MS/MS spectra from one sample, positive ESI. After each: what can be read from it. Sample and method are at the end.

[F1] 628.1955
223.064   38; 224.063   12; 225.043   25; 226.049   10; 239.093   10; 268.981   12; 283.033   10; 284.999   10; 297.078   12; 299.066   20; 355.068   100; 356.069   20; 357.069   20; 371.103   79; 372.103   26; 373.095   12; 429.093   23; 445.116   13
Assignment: Likely siloxane background ion. Eluted at 7.6 min.

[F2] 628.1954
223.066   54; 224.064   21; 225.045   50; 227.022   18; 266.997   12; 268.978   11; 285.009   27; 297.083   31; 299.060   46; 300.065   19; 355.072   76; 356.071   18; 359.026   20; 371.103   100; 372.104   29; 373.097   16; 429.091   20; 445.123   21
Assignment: Likely siloxane background ion. Eluted at 7.6 min.

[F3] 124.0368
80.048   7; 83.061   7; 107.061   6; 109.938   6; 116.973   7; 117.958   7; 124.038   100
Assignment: Tentative composition C4H7NNaO2+. This scan alone may not settle the call. Eluted at 7.8 min.

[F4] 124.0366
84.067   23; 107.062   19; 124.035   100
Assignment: Tentative composition C4H7NNaO2+. This scan alone may not settle the call. Eluted at 7.5 min.

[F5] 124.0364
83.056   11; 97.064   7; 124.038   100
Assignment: Tentative composition C4H7NNaO2+. This scan alone may not settle the call. Eluted at 7.7 min.

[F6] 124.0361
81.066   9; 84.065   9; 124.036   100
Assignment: Tentative composition C4H7NNaO2+. This scan alone may not settle the call. Eluted at 7.6 min.

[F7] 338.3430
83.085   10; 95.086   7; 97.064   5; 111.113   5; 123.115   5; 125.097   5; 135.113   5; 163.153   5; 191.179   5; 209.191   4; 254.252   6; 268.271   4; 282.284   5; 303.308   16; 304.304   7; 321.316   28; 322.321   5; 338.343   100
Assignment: Likely formula C22H43NO ([M+H]+, ion C22H44NO+). Eluted at 7.8 min.

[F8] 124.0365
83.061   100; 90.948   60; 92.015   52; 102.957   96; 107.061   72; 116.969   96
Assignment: Tentative composition C4H7NNaO2+. This scan alone may not settle the call. Eluted at 7.7 min.

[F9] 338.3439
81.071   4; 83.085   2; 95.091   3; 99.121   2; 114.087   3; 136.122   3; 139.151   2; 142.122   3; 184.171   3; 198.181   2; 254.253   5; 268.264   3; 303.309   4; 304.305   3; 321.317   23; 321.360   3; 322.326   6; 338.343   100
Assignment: Tentative composition C22H44NO+. Eluted at 7.8 min.

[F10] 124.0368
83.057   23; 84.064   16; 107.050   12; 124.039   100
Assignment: Tentative composition C4H7NNaO2+. This scan alone may not settle the call. Eluted at 7.5 min.

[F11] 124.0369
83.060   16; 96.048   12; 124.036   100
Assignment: Tentative composition C4H7NNaO2+. This scan alone may not settle the call. Eluted at 7.7 min.

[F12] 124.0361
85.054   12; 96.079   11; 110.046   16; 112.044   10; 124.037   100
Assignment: Tentative composition C4H7NNaO2+. This scan alone may not settle the call. Eluted at 7.9 min.

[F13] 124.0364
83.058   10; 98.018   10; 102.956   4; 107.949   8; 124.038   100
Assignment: Tentative composition C4H7NNaO2+. This scan alone may not settle the call. Eluted at 7.4 min.

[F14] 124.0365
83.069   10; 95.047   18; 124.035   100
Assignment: Tentative composition C4H7NNaO2+. This scan alone may not settle the call. Eluted at 7.4 min.

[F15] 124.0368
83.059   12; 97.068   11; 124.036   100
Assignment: Tentative composition C4H7NNaO2+. This scan alone may not settle the call. Eluted at 7.9 min.

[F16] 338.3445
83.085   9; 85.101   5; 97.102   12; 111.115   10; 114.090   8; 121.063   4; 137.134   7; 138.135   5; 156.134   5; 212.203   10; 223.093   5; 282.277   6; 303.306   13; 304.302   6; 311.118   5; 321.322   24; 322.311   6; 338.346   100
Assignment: Losses from the precursor: H2O + NH3 to 303.306. Fragments with one fitting formula: 85.101 C6H13+, 83.085 C6H11+. No confident formula. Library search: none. Eluted at 7.8 min.

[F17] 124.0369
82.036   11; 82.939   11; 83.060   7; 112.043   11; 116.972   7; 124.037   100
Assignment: Tentative composition C4H7NNaO2+. This scan alone may not settle the call. Eluted at 7.5 min.

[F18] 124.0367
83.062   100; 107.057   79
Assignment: Tentative composition C4H7NNaO2+. This scan alone may not settle the call. Eluted at 7.7 min.

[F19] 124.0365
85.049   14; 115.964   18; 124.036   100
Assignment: Tentative composition C4H7NNaO2+. This scan alone may not settle the call. Eluted at 7.6 min.

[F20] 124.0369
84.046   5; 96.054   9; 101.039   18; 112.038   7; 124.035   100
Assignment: Tentative composition C4H7NNaO2+. This scan alone may not settle the call. Eluted at 7.7 min.

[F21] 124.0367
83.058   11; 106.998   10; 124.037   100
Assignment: Tentative composition C4H7NNaO2+. This scan alone may not settle the call. Eluted at 7.7 min.

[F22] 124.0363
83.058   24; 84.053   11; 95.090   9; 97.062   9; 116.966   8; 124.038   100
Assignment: Tentative composition C4H7NNaO2+. This scan alone may not settle the call. Eluted at 7.6 min.

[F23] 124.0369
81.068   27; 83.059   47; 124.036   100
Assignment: Tentative composition C4H7NNaO2+. This scan alone may not settle the call. Eluted at 7.9 min.

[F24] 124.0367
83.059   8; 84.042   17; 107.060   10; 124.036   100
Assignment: Tentative composition C4H7NNaO2+. This scan alone may not settle the call. Eluted at 7.5 min.

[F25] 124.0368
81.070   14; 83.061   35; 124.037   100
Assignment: Tentative composition C4H7NNaO2+. This scan alone may not settle the call. Eluted at 7.6 min.

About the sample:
This injection: blank or medium control
